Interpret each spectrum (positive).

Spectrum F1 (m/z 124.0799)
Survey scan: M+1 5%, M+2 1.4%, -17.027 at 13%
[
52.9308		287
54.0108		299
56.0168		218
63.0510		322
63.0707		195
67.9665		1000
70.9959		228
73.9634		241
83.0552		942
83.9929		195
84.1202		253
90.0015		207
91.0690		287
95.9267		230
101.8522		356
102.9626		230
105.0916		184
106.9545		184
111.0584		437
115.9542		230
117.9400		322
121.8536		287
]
Neutral losses: C5H8 to 56.0168. Retention time: 839 s. CE 15.

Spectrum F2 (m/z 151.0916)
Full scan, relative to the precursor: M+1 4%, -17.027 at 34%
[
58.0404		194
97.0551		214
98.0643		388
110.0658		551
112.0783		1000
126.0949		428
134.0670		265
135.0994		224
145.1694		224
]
Unassigned. Retention time: 853 s. CE 15.

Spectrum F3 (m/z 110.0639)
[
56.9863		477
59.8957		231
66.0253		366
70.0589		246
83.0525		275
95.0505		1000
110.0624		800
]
Neutral losses: HCN to 83.0525. Retention time: 856 s. CE 15.

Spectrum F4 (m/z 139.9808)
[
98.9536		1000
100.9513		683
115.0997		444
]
Likely inorganic or metal-containing ion. A better scan would help confirm this. (p = 0.78). Retention time: 878 s. CE 15.

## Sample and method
Instrument: Waters SYNAPT G2-S
